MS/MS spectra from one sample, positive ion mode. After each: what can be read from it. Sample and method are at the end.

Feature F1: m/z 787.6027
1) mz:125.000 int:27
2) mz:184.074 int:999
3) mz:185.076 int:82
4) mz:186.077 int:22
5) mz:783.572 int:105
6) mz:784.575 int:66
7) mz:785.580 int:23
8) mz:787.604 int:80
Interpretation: Best ion formula, uncertain: C44H85NO8P+. Class: Glycerophospholipids. What was isolated is the M+1 isotope of that ion. Confidence 0.86. RT 15.7 min.

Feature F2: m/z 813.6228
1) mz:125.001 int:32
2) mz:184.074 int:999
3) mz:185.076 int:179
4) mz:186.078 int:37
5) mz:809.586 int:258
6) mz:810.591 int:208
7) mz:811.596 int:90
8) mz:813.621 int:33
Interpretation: Tentatively the lipid PC 38:3 (C46H86NO8P, [M+H]+). What was isolated is the M+1 isotope of that ion. Confidence 0.66. RT 15.7 min.

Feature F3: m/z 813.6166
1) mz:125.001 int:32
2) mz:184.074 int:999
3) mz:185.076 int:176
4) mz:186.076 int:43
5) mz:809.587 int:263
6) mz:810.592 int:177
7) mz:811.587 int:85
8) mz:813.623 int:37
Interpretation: Tentatively the lipid PC 38:3 (C46H86NO8P, [M+H]+). What was isolated is the M+1 isotope of that ion. Confidence 0.64. RT 15.7 min.

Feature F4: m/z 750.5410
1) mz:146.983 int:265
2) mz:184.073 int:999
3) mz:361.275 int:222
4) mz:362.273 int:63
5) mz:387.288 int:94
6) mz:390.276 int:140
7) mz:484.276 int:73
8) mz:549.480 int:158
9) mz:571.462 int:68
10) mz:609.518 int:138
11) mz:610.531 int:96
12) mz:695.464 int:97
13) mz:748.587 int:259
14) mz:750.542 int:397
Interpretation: Best ion formula, uncertain: C43H77NO7P+. Class: Glycerophospholipids. Confidence 0.76. RT 15.8 min.
Assigned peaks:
m/z 361.275 C23H37O3+
m/z 387.288 C25H39O3+
m/z 610.531 C37H73NO3P+
m/z 750.542 C43H77NO7P+ precursor

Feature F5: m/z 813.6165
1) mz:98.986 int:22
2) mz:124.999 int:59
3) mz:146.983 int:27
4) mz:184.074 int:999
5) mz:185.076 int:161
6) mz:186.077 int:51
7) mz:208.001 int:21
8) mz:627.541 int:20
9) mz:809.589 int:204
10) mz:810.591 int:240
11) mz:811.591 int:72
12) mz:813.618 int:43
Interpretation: Tentatively the lipid PC 38:3 (C46H86NO8P, [M+H]+). What was isolated is the M+1 isotope of that ion. Confidence 0.61. RT 15.8 min.

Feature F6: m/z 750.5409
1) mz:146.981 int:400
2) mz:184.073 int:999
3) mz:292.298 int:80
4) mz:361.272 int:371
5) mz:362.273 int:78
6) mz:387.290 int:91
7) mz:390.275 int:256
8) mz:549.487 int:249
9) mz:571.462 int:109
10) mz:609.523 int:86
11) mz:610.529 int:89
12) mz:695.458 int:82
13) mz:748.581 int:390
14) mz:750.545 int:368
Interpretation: Best ion formula, uncertain: C43H77NO7P+. Class: Glycerophospholipids. This scan alone may not settle the call. Confidence 0.90. RT 15.8 min.
Assigned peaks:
m/z 292.298 C20H38N+
m/z 361.272 C23H37O3+
m/z 387.290 C25H39O3+
m/z 549.487 C35H65O4+
m/z 610.529 C37H73NO3P+
m/z 750.545 C43H77NO7P+ precursor

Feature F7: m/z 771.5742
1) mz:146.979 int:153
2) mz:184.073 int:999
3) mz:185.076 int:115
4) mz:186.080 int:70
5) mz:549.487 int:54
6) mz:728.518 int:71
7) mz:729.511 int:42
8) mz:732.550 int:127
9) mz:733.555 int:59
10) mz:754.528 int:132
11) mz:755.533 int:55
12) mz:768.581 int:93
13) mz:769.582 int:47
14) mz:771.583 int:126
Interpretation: Best ion formula, uncertain: C43H81NO8P+. RT 15.8 min.

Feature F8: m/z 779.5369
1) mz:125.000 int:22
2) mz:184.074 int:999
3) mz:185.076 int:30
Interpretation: Likely the lipid PC 36:6 (C44H76NO8P, [M+H]+). What was isolated is the M+1 isotope of that ion. Confidence 0.74. RT 15.8 min.

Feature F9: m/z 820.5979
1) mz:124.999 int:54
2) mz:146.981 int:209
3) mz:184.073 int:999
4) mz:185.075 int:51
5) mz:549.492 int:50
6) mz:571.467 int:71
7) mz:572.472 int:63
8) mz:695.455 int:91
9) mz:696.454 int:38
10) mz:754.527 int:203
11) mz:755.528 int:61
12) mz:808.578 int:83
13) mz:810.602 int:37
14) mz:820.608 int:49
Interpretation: Best ion formula, uncertain: C44H87NO10P+. This scan alone may not settle the call. Confidence 0.68. RT 15.8 min.
Assigned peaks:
m/z 549.492 C35H65O4+
m/z 820.608 C44H87NO10P+ precursor

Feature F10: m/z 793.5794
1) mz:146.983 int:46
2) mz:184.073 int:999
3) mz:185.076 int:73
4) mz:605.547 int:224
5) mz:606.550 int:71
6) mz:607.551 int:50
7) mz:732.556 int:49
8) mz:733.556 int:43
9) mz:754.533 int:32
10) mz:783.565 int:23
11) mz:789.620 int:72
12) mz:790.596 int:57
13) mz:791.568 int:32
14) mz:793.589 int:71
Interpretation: Best ion formula, uncertain: C42H83NO10P+. What was isolated is the M+1 isotope of that ion. Confidence 0.53. RT 15.8 min.

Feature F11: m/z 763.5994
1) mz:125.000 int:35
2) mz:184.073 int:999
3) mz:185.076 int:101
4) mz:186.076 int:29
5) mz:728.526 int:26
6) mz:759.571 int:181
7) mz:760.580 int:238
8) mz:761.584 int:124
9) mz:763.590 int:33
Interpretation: Likely the lipid PC 34:0 (C42H84NO8P, [M+H]+). What was isolated is the M+1 isotope of that ion. Confidence 0.76. RT 15.8 min.

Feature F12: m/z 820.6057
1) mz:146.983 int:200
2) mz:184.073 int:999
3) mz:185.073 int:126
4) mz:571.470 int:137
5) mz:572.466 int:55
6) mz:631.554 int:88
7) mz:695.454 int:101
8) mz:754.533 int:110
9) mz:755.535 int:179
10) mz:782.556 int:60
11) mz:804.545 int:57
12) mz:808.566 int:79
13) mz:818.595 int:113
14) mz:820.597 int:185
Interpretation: Best ion formula, uncertain: C44H87NO10P+. Class: Glycerophospholipids. This scan alone may not settle the call. Confidence 0.74. RT 15.8 min.
Assigned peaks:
m/z 754.533 C42H77NO8P+ loss of C2H10O2
m/z 820.597 C44H87NO10P+ precursor

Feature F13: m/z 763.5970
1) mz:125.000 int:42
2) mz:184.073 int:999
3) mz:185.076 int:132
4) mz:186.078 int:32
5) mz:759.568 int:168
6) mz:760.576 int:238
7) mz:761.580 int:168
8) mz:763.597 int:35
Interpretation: Likely the lipid PC 34:0 (C42H84NO8P, [M+H]+). What was isolated is the M+1 isotope of that ion. Confidence 0.74. RT 15.9 min.

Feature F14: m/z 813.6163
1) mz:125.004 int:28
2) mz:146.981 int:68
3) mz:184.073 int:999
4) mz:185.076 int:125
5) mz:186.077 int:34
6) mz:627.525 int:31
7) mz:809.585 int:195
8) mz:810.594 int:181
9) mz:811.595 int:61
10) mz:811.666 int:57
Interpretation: Best ion formula, uncertain: C45H86N2O8P+. This scan alone may not settle the call. Confidence 0.53. RT 15.9 min.

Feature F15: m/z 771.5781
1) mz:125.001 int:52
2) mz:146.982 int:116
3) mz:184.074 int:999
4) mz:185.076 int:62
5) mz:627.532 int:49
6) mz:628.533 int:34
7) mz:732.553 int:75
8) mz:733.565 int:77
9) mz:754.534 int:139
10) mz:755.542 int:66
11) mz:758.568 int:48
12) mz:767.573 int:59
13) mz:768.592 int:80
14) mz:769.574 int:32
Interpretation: Best ion formula, uncertain: C43H81NO8P+. What was isolated is the M+1 isotope of that ion. Confidence 0.51. RT 15.9 min.

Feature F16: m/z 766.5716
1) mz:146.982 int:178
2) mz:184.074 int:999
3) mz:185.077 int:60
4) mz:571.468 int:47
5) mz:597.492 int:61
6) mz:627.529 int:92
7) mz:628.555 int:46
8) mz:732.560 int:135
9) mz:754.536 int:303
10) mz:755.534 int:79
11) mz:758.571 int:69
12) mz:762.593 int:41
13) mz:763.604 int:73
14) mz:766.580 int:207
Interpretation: Best ion formula, uncertain: C44H81NO7P+. Class: Glycerophospholipids. This scan alone may not settle the call. Confidence 0.83. RT 16.0 min.
Assigned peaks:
m/z 597.492 C39H65O4+
m/z 766.580 C44H81NO7P+ precursor

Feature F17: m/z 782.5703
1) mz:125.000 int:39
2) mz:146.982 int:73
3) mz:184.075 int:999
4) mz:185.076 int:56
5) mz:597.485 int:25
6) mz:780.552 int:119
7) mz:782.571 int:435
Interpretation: Best ion formula, uncertain: C44H81NO8P+. Class: Glycerophospholipids. Confidence 0.70. RT 16.0 min.

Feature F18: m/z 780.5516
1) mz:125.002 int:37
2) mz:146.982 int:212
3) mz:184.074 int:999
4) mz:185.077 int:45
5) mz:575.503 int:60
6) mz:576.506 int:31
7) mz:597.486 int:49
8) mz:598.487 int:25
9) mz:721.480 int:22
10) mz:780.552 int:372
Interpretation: Best ion formula, uncertain: C42H80NNaO8P+. Class: Glycerophospholipids. Confidence 0.62. RT 16.1 min.

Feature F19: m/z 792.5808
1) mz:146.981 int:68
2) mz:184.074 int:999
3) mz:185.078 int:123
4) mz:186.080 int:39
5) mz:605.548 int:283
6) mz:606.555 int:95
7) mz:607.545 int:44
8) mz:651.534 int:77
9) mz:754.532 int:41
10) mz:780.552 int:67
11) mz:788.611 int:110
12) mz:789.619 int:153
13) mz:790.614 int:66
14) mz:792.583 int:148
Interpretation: Likely formula C42H82NO10P ([M+H]+, ion C42H83NO10P+). Class: Glycerophospholipids. Confidence 0.79. RT 16.1 min.
Assigned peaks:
m/z 607.545 C35H76O5P+
m/z 792.583 C42H83NO10P+ precursor

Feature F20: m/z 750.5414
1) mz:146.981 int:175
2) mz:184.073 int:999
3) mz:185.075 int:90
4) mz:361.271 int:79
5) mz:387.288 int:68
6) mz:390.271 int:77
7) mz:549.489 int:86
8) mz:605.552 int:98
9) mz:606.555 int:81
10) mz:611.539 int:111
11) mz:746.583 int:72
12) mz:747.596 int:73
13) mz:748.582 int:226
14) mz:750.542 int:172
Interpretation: Best ion formula, uncertain: C40H81NO7PS+. Class: Glycerophospholipids. Confidence 0.62. RT 16.1 min.
Assigned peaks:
m/z 605.552 C39H73O4+
m/z 606.555 C35H77NO4P+
m/z 750.542 C40H81NO7PS+ precursor

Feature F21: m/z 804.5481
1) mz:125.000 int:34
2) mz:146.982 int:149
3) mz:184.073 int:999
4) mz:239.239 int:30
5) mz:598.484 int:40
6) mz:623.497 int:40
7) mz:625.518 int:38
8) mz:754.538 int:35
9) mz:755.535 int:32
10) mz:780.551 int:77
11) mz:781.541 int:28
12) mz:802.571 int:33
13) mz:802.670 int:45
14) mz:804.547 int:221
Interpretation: Likely the lipid PC 38:7 (C46H78NO8P, [M+H]+). Confidence 0.89. RT 16.2 min.

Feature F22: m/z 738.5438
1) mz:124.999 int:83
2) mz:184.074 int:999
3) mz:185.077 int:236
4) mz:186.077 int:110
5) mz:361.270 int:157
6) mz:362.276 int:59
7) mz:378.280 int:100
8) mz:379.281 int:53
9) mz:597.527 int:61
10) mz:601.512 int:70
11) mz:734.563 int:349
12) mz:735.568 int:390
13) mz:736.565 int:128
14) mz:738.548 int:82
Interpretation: Best ion formula, uncertain: C42H77NO7P+. Class: Glycerophospholipids. Confidence 0.69. RT 16.2 min.
Assigned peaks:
m/z 361.270 C23H37O3+
m/z 379.281 C23H39O4+
m/z 597.527 C40H69O3+
m/z 738.548 C42H77NO7P+ precursor

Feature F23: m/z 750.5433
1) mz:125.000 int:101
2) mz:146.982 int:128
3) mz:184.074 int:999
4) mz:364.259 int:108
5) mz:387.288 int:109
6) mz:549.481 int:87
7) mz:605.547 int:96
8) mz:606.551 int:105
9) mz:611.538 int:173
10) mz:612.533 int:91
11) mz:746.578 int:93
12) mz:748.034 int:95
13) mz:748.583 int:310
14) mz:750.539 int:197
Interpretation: Best ion formula, uncertain: C40H81NO7PS+. Class: Glycerophospholipids. Confidence 0.62. RT 16.3 min.
Assigned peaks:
m/z 364.259 C18H39NO4P+
m/z 750.539 C40H81NO7PS+ precursor

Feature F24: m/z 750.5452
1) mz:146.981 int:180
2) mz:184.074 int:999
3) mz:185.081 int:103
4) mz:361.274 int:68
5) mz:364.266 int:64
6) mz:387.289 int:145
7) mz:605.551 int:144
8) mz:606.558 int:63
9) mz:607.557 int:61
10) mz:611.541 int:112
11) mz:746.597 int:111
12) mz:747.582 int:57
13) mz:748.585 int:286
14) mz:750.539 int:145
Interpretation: Best ion formula, uncertain: C40H81NO7PS+. Class: Glycerophospholipids. Confidence 0.62. RT 16.3 min.

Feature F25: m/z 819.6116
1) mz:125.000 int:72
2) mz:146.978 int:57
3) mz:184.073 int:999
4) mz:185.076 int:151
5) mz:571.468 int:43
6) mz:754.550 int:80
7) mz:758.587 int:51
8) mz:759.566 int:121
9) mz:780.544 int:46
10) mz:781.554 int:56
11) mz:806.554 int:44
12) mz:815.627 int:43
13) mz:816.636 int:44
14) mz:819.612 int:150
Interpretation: Likely the lipid PC O-40:7 (C48H84NO7P, [M+H]+). What was isolated is the M+1 isotope of that ion. Confidence 0.85. RT 16.3 min.

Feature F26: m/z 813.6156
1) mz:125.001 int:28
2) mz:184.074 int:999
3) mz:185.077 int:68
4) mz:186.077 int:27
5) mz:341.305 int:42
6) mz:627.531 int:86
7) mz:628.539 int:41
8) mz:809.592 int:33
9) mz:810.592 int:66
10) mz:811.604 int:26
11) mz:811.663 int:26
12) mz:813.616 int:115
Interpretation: Best ion formula, uncertain: C45H86N2O8P+. This scan alone may not settle the call. Confidence 0.73. RT 16.4 min.

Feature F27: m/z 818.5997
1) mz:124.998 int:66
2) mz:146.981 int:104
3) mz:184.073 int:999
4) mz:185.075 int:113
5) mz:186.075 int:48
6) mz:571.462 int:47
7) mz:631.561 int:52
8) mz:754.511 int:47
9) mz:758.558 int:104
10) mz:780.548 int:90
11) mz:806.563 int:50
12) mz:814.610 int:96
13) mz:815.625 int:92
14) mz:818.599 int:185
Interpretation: Likely formula C48H84NO7P ([M+H]+, ion C48H85NO7P+). Class: Glycerophospholipids. This scan alone may not settle the call. Confidence 0.91. RT 16.4 min.

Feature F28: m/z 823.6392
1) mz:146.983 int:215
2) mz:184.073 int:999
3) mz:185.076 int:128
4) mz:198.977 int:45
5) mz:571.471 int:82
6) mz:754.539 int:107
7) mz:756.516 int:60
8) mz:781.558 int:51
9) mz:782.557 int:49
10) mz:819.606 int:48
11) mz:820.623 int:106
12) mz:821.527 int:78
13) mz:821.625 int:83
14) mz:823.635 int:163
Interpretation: Tentatively the lipid SM 42:5;O3 (C47H87N2O7P, [M+H]+). This scan alone may not settle the call. Confidence 0.61. RT 16.5 min.

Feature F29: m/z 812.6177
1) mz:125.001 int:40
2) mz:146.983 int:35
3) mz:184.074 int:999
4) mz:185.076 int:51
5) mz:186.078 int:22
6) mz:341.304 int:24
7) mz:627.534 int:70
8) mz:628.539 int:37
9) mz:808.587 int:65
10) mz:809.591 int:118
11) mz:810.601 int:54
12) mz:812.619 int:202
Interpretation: Likely formula C46H86NO8P ([M+H]+, ion C46H87NO8P+). Class: Glycerophospholipids. This scan alone may not settle the call. Confidence 0.92. RT 16.5 min.
Assigned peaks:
m/z 627.534 C41H71O4+
m/z 812.619 C46H87NO8P+ precursor

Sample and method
Organism: Homo sapiens
MS platform: maXis
Study design: Explanted lungs from three cystic fibrosis patients were sectioned and the tissue pieces extracted for untargeted LC-MS/MS metabolomics. The aim was to map the chemical environments, including drugs and microbial metabolites, within and between lungs.
Run details: material: lung tissue; extract: ethyl acetate:methanol:water 2:2:1; clinical group: cystic fibrosis
Dataset: Cystic Fibrosis Human lung tissue
Keywords: cystic fibrosis, human tissue, lung
